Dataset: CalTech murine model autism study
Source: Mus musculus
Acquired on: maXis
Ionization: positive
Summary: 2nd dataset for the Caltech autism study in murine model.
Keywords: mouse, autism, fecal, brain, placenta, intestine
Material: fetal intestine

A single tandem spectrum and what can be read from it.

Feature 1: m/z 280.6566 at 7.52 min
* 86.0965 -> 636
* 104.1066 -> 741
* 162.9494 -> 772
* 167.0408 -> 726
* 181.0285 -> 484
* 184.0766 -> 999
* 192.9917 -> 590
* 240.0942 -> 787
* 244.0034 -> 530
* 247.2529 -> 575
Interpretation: Likely inorganic or metal-containing ion. A better scan would help confirm this.
